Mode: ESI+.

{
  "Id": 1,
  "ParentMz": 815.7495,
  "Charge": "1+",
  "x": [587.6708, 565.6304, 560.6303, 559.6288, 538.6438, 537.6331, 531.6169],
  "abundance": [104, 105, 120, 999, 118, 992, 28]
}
Best ion formula, uncertain: C51H100NaO5+. This ion alone may not settle the call. Elutes at 29.0 min.

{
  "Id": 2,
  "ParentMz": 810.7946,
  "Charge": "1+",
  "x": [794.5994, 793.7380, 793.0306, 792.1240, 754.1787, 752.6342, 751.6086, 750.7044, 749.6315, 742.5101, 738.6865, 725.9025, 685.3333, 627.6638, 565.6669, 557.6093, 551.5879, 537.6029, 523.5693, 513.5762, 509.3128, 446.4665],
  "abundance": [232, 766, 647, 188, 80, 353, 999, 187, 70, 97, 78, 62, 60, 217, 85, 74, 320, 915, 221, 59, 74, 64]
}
Best ion formula, uncertain: C51H104NO5+. Elutes at 29.0 min.

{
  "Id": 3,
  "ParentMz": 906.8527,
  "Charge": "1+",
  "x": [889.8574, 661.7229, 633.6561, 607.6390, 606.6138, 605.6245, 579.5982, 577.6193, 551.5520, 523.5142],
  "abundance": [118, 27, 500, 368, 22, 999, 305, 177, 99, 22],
  "assignment": ["", "", "C43H85O2+", "", "", "C41H81O2+", "", "", "", ""]
}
Best ion formula, uncertain: C57H112NO6+. A better scan would help confirm this. Elutes at 29.1 min.

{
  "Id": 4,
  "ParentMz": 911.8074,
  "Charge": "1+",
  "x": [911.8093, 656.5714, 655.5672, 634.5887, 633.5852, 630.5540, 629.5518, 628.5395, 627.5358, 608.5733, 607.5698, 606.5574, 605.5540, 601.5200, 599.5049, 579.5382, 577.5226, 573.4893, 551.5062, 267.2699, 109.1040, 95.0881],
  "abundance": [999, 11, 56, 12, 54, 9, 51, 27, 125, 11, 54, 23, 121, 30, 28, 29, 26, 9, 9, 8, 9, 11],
  "assignment": ["precursor", "", "C41H76NaO4+", "", "C41H77O4+", "", "", "", "C39H72NaO4+", "", "C39H75O4+", "", "C39H73O4+", "", "C37H68NaO4+", "C37H71O4+", "C37H69O4+", "", "C35H67O4+", "C18H35O+", "", ""]
}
Likely formula C57H108O6 ([M+Na]+, ion C57H108NaO6+). Elutes at 29.1 min.

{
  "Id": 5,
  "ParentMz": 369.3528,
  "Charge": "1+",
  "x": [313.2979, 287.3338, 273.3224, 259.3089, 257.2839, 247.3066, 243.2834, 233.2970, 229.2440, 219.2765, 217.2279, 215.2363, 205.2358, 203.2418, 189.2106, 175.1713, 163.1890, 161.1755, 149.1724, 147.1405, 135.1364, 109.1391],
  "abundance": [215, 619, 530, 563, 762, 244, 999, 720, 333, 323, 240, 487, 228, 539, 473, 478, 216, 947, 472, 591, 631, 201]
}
Composition C27H45+; not identified further. A better scan would help confirm this. Some main peaks are unassigned, so the spectrum may be mixed. Elutes at 29.1 min.

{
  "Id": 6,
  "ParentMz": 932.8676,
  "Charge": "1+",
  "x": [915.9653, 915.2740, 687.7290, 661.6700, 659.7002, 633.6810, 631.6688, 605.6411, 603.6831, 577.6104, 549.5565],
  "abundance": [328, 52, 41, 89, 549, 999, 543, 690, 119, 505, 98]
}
Best ion formula, uncertain: C59H114NO6+. Elutes at 29.1 min.

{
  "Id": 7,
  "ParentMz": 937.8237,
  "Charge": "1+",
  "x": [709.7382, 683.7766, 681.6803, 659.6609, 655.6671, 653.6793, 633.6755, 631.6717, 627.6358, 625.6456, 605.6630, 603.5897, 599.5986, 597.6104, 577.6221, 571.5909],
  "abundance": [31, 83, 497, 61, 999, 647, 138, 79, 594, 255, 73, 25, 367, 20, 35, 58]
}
Composition C59H110NaO6+; not identified further. A better scan would help confirm this. Elutes at 29.1 min.

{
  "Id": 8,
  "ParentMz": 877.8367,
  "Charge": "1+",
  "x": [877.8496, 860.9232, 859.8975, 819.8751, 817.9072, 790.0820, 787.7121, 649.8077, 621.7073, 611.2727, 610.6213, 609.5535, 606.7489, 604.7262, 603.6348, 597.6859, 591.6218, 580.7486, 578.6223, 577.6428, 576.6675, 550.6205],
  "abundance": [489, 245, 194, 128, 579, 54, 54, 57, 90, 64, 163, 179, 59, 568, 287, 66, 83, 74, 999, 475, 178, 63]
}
Best ion formula, uncertain: C55H109N2O5+. A better scan would help confirm this. Elutes at 29.0 min.

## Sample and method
Source: Homo sapiens
Instrument: LTQ Orbitrap Velos
Study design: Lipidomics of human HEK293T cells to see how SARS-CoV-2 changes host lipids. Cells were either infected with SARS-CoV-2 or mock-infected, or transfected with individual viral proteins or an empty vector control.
This injection: material: cells; time: 48 h; treatment: viral protein NSP12 plasmid; strain: HEK293T
Study: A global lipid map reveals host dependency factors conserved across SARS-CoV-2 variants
